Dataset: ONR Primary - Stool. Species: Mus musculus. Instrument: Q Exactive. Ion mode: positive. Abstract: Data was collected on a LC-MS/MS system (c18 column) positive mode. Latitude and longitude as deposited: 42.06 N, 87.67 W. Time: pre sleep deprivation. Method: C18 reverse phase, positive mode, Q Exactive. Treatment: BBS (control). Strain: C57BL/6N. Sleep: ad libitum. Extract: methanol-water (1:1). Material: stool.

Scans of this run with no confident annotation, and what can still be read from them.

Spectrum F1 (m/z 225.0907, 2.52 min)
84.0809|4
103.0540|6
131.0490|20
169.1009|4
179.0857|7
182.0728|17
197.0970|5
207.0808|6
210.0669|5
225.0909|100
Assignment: Mass differences fit H2O to 207.0808, CO to 197.0970, CH2O2 to 179.0857. By mass alone: 169.1009 C13H13+, 103.0540 C8H7+, 84.0809 C5H10N+. Commonly read as 84.0809 (lysine or pipecolate immonium), though other structures fit.

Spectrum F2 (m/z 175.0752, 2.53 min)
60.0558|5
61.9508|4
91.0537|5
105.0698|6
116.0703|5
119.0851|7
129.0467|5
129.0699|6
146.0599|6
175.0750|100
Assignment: The ion is C11H11O2+.

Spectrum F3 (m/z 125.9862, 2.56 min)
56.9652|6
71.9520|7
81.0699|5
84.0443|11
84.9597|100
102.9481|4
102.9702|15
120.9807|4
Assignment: Reads as calcium adduct ion (CaC3H4NO2+). Confidence 0.65.

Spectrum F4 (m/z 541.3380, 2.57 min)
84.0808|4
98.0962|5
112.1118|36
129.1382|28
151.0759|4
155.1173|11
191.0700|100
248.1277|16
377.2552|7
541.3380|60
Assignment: C30H45N4O5+; most likely C30H44N4O5 as [M+H]+. No structure assigned. Confidence 0.88.
Peaks:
541.3380 = precursor
377.2552 = C20H33N4O3+
248.1277 = C14H18NO3+
191.0700 = C11H11O3+
155.1173 = C8H15N2O+
129.1382 = C7H17N2+
112.1118 = C7H14N+
98.0962 = C6H12N+

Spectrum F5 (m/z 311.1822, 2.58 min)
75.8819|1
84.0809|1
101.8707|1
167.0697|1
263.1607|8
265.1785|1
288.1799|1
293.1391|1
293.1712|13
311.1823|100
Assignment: Tentative composition C15H28NaO5+. Confidence 0.58.
Peaks:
311.1823 = precursor
293.1712 = C15H26NaO4+ (H2O lost)
263.1607 = C14H24NaO3+ (CH4O2 lost)
167.0697 = C9H11O3+

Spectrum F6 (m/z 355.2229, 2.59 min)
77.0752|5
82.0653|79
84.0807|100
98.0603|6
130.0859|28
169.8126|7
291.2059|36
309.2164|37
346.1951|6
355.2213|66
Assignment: Tentative composition C18H31N2O5+. A better scan would help confirm this. Confidence 0.66.
Peaks:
355.2213 = precursor
309.2164 = C17H29N2O3+ (CH2O2 lost)
291.2059 = C17H27N2O2+ (CH2O2 + H2O lost)
130.0859 = C6H12NO2+
98.0603 = C5H8NO+
84.0807 = C5H10N+
82.0653 = C5H8N+

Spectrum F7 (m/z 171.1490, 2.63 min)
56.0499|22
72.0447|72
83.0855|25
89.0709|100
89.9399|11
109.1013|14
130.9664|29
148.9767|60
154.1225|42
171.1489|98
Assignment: C9H19N2O+; most likely C9H18N2O as [M+H]+. No structure assigned. Confidence 0.86.
Ranked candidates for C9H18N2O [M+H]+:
0.24 3-Cyclohexyl-1,1-dimethylurea, CN(C)C(=O)NC1CCCCC1
0.76 none of these
Peaks:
171.1489 = precursor
154.1225 = C9H16NO+ (NH3 lost)
109.1013 = C8H13+ (CH6N2O lost)
89.0709 = C3H9N2O+ (C6H10 lost)
83.0855 = C6H11+ (C3H8N2O lost)
72.0447 = C3H6NO+ (C6H13N lost)
56.0499 = C3H6N+

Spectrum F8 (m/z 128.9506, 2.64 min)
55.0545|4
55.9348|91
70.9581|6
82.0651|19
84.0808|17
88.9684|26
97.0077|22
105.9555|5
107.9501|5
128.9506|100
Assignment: Reads as inorganic or metal-containing ion. Confidence 0.80.

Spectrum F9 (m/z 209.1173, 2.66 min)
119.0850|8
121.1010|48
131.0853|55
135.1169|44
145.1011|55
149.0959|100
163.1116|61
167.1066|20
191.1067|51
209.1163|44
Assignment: Tentatively 12-hydroxyjasmonic acid, O=C(O)CC1CCC(=O)C1CC=CCCO or a related isomer (C12H18O4, [M+H-H2O]+). Confidence 0.62.
Ranked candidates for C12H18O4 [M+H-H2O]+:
0.22 12-hydroxyjasmonic acid, O=C(O)CC1CCC(=O)C1CC=CCCO
0.06 4'-hydroxyjasmonic acid, CC(O)C=CCC1C(=O)CCC1CC(=O)O
0.72 none of these
Peaks:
209.1163 = precursor
191.1067 = C12H15O2+ (H2O lost)
167.1066 = C10H15O2+ (C2H2O lost)
163.1116 = C11H15O+ (CH2O2 lost)
149.0959 = C10H13O+ (C2H4O2 lost)
145.1011 = C11H13+ (CH2O2 + H2O lost)
135.1169 = C10H15+ (C2H2O3 lost)
131.0853 = C10H11+ (C2H6O3 lost)
121.1010 = C9H13+ (C3H4O3 lost)
119.0850 = C9H11+ (C3H6O3 lost)

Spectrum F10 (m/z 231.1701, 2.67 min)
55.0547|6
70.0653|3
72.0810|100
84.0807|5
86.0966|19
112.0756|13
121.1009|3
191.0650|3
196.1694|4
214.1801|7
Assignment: C11H23N2O3+; most likely C11H22N2O3 as [M+H]+. No structure assigned. Likely class: Carboxylic acids and derivatives. Confidence 0.98.
Ranked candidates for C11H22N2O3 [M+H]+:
0.12 Valylleucine, CC(C)CC(NC(=O)C(N)C(C)C)C(=O)O
0.07 ValylIsoleucine, CCC(C)C(NC(=O)C(N)C(C)C)C(=O)O
0.81 none of these
Peaks:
112.0756 = C6H10NO+
86.0966 = C5H12N+
84.0807 = C5H10N+
72.0810 = C4H10N+
55.0547 = C4H7+

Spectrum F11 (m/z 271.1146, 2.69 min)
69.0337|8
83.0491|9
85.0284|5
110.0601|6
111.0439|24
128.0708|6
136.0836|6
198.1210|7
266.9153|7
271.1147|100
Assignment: Tentative composition C11H20NaO6+. Confidence 0.56.
Peaks:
271.1147 = precursor
111.0439 = C6H7O2+
85.0284 = C4H5O2+
83.0491 = C5H7O+
69.0337 = C4H5O+

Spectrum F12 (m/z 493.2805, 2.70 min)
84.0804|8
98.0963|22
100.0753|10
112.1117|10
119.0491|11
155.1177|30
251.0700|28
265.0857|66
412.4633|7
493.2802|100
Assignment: Tentatively O=C1C2c3cc(ccc3OC2c2ccc(O)cc2)C2CC(O)=NCCCN1CCCCNCCCN2 or a related isomer (C28H36N4O4, [M+H]+). Confidence 0.51.
Ranked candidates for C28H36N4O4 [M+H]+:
0.35 O=C1C2c3cc(ccc3OC2c2ccc(O)cc2)C2CC(O)=NCCCN1CCCCNCCCN2
0.12 O=C1CC2NCCCNCCCCN(CCCN1)C(=O)C=Cc1ccc(O)c(c1)Oc1ccc2cc1
0.11 O=C1CC2NCCCNCCCCN(CCCN1)C(=O)C1c3c(cccc32)OC1c1ccc(O)cc1
0.06 O=C1CC2NCCCCNCCCN(CCCN1)C(=O)C1c3cc2ccc3OC1c1ccc(O)cc1
0.36 none of these
Peaks:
493.2802 = precursor
265.0857 = C17H13O3+
251.0700 = C16H11O3+
155.1177 = C8H15N2O+
119.0491 = C8H7O+
112.1117 = C7H14N+
100.0753 = C5H10NO+
98.0963 = C6H12N+
84.0804 = C5H10N+

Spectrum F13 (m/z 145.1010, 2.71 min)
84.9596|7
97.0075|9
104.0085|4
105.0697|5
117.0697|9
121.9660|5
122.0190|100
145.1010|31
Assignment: Tentative composition C11H13+. May be an in-source fragment. Much of the strong signal is not assigned to this ion.

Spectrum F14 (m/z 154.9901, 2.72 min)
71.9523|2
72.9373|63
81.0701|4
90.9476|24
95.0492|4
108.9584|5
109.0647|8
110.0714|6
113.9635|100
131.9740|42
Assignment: Reads as inorganic or metal-containing ion. Confidence 0.80.

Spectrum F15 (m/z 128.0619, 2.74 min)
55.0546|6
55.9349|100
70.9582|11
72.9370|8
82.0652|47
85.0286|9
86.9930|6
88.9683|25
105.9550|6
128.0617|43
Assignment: Reads as inorganic or metal-containing ion. A better scan would help confirm this. Confidence 0.78.

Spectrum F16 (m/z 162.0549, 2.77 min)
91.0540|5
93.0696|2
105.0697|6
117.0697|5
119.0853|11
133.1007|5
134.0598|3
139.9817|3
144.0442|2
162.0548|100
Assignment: C9H8NO2+; most likely C9H7NO2 as [M+H]+. No structure assigned.

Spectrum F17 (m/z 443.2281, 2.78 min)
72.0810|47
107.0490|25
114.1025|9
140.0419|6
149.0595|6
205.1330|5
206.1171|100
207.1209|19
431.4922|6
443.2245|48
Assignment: Ranked ion formulas (unconfirmed): C23H31N4O5+ 0.44. By mass alone: 114.1025 C5H12N3+, 107.0490 C7H7O+, 72.0810 C4H10N+.

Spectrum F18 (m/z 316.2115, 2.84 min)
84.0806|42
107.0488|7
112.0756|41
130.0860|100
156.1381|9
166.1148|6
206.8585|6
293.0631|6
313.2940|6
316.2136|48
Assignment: C16H30NO5+; most likely C16H29NO5 as [M+H]+. No structure assigned. Confidence 0.71.
Peaks:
316.2136 = precursor
156.1381 = C9H18NO+
130.0860 = C6H12NO2+
112.0756 = C6H10NO+
107.0488 = C7H7O+
84.0806 = C5H10N+

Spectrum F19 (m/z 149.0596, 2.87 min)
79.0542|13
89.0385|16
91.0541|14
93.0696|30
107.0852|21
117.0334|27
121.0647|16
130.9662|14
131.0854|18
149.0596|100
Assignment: Tentative composition C9H9O2+. Confidence 0.88.
Peaks:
149.0596 = precursor
121.0647 = C8H9O+ (CO lost)
117.0334 = C8H5O+ (CH4O lost)
93.0696 = C7H9+ (C2O2 lost)
91.0541 = C7H7+ (C2H2O2 lost)
89.0385 = C7H5+ (C2H4O2 lost)
79.0542 = C6H7+ (C3H2O2 lost)

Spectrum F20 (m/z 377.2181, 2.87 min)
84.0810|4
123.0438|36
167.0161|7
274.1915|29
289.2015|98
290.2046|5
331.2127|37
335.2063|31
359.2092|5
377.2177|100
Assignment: Ranked ion formulas (unconfirmed): C19H29N4O4+ 0.41. Mass differences fit CH2O2 to 331.2127. By mass alone: 123.0438 C7H7O2+.

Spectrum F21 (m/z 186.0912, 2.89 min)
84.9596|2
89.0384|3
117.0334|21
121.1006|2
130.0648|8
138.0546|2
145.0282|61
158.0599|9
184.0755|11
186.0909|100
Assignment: The ion is C12H12NO+. A better scan would help confirm this.

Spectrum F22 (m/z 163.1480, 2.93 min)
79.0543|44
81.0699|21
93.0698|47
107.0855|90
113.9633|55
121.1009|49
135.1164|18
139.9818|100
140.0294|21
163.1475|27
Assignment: The ion is C12H19+. Confidence 1.00.
Peaks:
163.1475 = precursor
135.1164 = C10H15+ (C2H4 lost)
121.1009 = C9H13+ (C3H6 lost)
107.0855 = C8H11+ (C4H8 lost)
93.0698 = C7H9+ (C5H10 lost)
81.0699 = C6H9+ (C6H10 lost)
79.0543 = C6H7+ (C6H12 lost)

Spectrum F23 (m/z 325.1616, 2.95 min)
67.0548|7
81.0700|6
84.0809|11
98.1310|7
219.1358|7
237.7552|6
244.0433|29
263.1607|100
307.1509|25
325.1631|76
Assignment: Mass differences fit H2O to 307.1509. By mass alone: 84.0809 C5H10N+, 81.0700 C6H9+, 67.0548 C5H7+.

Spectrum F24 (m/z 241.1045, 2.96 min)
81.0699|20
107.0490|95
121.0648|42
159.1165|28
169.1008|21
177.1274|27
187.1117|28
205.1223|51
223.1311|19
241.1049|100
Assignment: Tentative composition C10H18NaO5+. This ion alone may not settle the call. Confidence 0.73.
Peaks:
241.1049 = precursor
121.0648 = C8H9O+
107.0490 = C7H7O+
81.0699 = C6H9+

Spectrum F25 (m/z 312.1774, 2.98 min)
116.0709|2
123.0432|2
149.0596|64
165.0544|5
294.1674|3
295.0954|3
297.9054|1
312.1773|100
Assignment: Tentative composition C14H27NNaO5+. This ion alone may not settle the call. Confidence 0.85.
Peaks:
312.1773 = precursor
294.1674 = C14H25NNaO4+ (H2O lost)
165.0544 = C9H9O3+
149.0596 = C9H9O2+

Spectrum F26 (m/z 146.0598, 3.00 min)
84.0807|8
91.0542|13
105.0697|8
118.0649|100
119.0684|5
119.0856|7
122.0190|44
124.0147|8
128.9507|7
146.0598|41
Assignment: The ion is C9H8NO+. A better scan would help confirm this. Confidence 0.98.
Peaks:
146.0598 = precursor
118.0649 = C8H8N+ (CO lost)
91.0542 = C7H7+ (C2HNO lost)

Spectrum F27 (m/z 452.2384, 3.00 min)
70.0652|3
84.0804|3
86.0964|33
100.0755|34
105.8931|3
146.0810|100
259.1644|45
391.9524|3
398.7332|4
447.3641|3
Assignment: C22H34N3O7+; most likely C22H33N3O7 as [M+H]+. No structure assigned. Likely class: Carboxylic acids and derivatives. Confidence 0.89.
Peaks:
259.1644 = C12H23N2O4+
146.0810 = C6H12NO3+
100.0755 = C5H10NO+
86.0964 = C5H12N+

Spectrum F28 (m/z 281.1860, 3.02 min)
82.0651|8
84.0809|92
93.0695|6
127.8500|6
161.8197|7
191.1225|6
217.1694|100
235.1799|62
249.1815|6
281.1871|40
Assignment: Tentative composition C15H25N2O3+. Confidence 0.62.
Peaks:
281.1871 = precursor
235.1799 = C14H23N2O+ (CH2O2 lost)
217.1694 = C14H21N2+ (CH2O2 + H2O lost)
93.0695 = C7H9+
84.0809 = C5H10N+
82.0651 = C5H8N+

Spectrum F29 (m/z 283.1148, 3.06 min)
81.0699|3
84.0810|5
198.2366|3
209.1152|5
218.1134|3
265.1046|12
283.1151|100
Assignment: Mass differences fit H2O to 265.1046, C2H2O3 to 209.1152. By mass alone: 81.0699 C6H9+.

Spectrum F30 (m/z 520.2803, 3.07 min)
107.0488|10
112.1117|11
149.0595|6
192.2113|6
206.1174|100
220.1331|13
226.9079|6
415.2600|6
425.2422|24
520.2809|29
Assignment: Tentative composition C30H38N3O5+. A better scan would help confirm this. Confidence 0.83.
Peaks:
520.2809 = precursor
425.2422 = C25H33N2O4+ (C5H5NO lost)
415.2600 = C24H35N2O4+
220.1331 = C13H18NO2+
206.1174 = C12H16NO2+
149.0595 = C9H9O2+
112.1117 = C7H14N+
107.0488 = C7H7O+
